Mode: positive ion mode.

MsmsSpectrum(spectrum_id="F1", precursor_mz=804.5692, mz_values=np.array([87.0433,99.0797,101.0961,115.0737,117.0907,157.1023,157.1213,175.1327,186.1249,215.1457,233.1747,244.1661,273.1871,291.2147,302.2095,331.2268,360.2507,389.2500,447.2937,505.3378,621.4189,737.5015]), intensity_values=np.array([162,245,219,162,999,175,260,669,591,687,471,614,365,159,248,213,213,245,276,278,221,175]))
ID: Small ions: 101.0961 C6H13O+, 87.0433 C4H7O2+. No formula scored well. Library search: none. RT = 8.7 min

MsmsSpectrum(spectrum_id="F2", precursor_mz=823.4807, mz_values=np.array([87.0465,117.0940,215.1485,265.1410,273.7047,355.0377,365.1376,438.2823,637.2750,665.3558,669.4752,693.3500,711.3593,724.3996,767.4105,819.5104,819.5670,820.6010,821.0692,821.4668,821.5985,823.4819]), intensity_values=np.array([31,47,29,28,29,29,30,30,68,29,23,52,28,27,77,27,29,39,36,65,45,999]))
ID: Ion formula probably C42H72NaO14+. A better scan would help confirm this. RT = 8.7 min

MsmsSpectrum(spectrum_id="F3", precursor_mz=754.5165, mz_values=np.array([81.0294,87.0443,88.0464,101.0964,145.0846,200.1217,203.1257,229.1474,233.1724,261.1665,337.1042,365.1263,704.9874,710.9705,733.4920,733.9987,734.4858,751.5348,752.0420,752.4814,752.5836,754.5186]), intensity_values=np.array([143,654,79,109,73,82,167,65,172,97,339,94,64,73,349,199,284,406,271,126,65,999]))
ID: Small ions: 101.0964 C6H13O+, 87.0443 C4H7O2+. No formula scored well. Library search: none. RT = 8.7 min

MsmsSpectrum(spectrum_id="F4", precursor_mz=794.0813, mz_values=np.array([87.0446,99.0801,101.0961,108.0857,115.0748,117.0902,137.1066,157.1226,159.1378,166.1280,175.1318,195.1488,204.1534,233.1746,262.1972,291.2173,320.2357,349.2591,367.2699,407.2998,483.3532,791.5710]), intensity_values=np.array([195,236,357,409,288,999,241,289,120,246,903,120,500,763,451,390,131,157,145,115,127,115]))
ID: Small ions: 157.1226 C9H17O2+, 137.1066 C8H13N2+, 101.0961 C6H13O+, 87.0446 C4H7O2+. No formula scored well. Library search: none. RT = 8.7 min

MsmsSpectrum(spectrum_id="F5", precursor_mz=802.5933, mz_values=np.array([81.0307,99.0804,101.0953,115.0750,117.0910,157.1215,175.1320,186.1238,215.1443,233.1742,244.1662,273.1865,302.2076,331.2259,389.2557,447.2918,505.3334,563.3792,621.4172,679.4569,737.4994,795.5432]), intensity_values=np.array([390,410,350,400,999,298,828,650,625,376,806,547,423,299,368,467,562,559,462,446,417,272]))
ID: Small ions: 117.0910 C6H13O2+. No formula scored well. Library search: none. RT = 8.8 min

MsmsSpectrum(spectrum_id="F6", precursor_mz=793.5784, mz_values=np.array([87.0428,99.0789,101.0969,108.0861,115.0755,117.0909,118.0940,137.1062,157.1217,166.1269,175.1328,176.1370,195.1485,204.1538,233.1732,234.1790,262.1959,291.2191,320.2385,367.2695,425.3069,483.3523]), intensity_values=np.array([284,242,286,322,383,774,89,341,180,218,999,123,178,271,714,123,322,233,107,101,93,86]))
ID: Small ions: 137.1062 C8H13N2+, 115.0755 C6H11O2+, 101.0969 C6H13O+. No formula scored well. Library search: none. RT = 8.8 min

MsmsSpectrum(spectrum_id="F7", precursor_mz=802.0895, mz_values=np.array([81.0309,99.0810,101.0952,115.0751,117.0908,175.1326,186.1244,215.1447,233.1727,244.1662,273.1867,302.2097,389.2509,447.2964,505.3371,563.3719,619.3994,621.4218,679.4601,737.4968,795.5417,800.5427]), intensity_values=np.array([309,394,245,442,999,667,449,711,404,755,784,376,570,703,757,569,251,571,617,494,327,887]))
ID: Small ions: 99.0810 C6H11O+. No formula scored well. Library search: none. RT = 8.8 min

MsmsSpectrum(spectrum_id="F8", precursor_mz=800.5378, mz_values=np.array([87.0435,99.0791,101.0963,115.0747,117.0899,175.1316,186.1248,215.1441,233.1747,244.1668,273.1869,302.2094,389.2531,445.2802,447.2959,505.3374,563.3746,621.4158,679.4601,795.5413,798.5651,800.5388]), intensity_values=np.array([350,473,566,348,843,615,433,566,537,701,634,349,486,310,512,350,362,409,425,313,359,999]), label=["C4H7O2+","","C6H13O+","C6H11O2+","C6H13O2+","","","","C12H25O4+","","","C19H28NO2+","C20H37O7+","","","","C32H54NO5P+•","C35H60NO6P+•","C38H66NO7P+•","","","precursor"])
ID: Ion formula probably C43H79NO10P+. A better scan would help confirm this. Confidence 0.71. RT = 8.8 min

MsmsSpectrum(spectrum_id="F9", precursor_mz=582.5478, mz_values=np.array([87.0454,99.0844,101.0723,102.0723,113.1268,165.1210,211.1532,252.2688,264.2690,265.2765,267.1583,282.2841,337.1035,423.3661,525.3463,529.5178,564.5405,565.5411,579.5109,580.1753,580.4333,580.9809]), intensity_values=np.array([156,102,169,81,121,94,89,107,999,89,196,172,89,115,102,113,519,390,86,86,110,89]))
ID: Tentatively the lipid Cer 36:1;O3 (C36H71NO4, [M+H]+). RT = 8.8 min

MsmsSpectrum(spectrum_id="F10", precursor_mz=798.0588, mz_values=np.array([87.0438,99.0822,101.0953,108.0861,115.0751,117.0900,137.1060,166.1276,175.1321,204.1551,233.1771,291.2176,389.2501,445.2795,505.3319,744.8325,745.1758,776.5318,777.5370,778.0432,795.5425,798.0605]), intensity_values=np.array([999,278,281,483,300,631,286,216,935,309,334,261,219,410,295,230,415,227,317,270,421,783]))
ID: Small ions: 87.0438 C4H7O2+. No formula scored well. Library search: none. RT = 8.8 min

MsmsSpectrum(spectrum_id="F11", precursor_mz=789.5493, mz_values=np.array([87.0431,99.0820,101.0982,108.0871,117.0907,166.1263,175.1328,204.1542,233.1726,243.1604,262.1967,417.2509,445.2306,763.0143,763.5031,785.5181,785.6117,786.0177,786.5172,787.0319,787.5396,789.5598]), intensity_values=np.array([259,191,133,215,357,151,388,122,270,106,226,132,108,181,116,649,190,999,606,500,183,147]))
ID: Small ions: 87.0431 C4H7O2+. No formula scored well. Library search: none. RT = 8.8 min

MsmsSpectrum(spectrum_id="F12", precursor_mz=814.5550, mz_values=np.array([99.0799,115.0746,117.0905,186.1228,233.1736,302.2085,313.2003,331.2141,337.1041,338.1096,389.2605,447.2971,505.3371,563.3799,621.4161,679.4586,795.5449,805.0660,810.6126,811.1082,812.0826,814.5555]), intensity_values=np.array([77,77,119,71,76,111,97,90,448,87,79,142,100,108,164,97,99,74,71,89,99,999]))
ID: Ion formula probably C42H82NNaO10P+. A better scan would help confirm this. RT = 8.8 min

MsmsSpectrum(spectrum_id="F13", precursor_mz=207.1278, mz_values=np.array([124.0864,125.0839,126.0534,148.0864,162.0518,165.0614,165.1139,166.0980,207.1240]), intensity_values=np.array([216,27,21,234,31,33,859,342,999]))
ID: No formula scored well. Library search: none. RT = 8.8 min

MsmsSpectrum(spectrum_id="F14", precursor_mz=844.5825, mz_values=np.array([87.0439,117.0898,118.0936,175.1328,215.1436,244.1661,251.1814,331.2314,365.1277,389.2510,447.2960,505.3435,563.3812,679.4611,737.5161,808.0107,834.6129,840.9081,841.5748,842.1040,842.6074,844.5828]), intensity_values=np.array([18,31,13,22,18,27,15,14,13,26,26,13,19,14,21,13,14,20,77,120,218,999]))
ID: Small ions: 87.0439 C4H7O2+. No formula scored well. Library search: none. RT = 8.9 min

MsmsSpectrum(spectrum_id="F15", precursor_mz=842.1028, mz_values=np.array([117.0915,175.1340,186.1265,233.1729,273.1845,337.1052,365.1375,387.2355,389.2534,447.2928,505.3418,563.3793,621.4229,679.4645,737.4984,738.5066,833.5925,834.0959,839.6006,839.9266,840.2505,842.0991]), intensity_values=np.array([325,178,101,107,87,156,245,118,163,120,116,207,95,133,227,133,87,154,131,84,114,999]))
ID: Small ions: 117.0915 C6H13O2+. No formula scored well. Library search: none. RT = 8.9 min

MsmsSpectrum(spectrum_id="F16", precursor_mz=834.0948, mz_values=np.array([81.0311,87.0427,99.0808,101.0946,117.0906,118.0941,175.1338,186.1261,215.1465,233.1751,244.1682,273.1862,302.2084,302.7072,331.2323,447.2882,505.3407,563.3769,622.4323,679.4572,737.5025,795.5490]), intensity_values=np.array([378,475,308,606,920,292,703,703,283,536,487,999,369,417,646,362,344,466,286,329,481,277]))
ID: Small ions: 99.0808 C6H11O+. No formula scored well. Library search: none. RT = 8.9 min

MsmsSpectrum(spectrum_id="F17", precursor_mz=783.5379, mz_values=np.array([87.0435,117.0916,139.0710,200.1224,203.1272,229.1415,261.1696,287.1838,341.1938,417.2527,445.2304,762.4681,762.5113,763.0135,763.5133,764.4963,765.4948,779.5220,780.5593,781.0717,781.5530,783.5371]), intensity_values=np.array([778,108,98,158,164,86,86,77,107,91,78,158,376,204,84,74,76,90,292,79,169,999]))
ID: Small ions: 117.0916 C6H13O2+, 87.0435 C4H7O2+. No formula scored well. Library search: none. RT = 8.9 min

MsmsSpectrum(spectrum_id="F18", precursor_mz=675.5561, mz_values=np.array([161.1312,215.1794,247.1698,261.1841,265.2502,283.2621,284.2688,311.2739,337.1039,339.2670,340.2732,357.2788,358.2806,359.2860,365.1362,366.1362,375.2894,376.2950]), intensity_values=np.array([29,28,26,28,29,237,42,24,113,89,26,999,241,53,234,33,105,29]), label=["","","","","","C18H35O2+","","","","C24H35O+","","C24H37O2+","","","","","C24H39O3+",""])
ID: Ion formula probably C42H75O6+. Confidence 0.68. RT = 8.9 min.
Structure candidates for C42H74O6 [M+H]+, most likely first: CCCCCCC(O)CCCCCCCCCCC(=O)OC1CCC2(C)C(CCC3C2CC(O)C2(C)C(C(C)CCC(=O)O)CCC32)C1 (in silico) 0.07 | CCCCCCC(O)CCCCCCCCCCC(=O)OC1CCC2(C)C(C1)CC(O)C1C2CCC2(C)C(C(C)CCC(=O)O)CCC12 (in silico) 0.04 | other 0.89

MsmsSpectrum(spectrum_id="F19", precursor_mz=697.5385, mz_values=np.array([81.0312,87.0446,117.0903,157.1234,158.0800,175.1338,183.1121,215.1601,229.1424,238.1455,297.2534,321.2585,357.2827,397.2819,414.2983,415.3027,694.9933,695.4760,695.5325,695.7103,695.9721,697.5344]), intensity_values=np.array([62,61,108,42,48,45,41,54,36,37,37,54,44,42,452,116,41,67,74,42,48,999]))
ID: Small ions: 87.0446 C4H7O2+. No formula scored well. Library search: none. RT = 8.9 min

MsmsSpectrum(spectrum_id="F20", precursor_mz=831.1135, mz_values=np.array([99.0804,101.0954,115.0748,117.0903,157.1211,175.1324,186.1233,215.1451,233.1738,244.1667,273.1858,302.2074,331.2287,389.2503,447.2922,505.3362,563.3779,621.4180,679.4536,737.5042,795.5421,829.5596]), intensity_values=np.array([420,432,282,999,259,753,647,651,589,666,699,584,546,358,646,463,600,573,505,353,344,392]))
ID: Small ions: 99.0804 C6H11O+. No formula scored well. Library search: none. RT = 9.0 min

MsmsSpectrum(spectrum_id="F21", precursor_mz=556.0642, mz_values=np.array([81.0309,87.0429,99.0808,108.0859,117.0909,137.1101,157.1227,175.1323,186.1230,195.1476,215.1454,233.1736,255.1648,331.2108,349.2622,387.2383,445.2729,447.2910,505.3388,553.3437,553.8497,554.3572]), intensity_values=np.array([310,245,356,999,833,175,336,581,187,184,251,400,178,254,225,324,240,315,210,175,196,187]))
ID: Small ions: 157.1227 C9H17O2+, 99.0808 C6H11O+. No formula scored well. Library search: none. RT = 9.0 min

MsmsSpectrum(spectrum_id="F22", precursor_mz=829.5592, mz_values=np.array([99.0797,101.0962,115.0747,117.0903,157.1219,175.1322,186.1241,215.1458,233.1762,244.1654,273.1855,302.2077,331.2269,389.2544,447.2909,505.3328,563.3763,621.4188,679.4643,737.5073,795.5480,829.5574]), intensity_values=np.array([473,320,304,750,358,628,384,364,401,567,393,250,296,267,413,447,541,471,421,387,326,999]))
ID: Small ions: 101.0962 C6H13O+. No formula scored well. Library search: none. RT = 9.0 min

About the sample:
Sample origin: Homo sapiens
Instrument: maXis
Sample metadata: material: feces
Data set: Danone fermentation study
Tags: fecal, fermentation, fermented foods
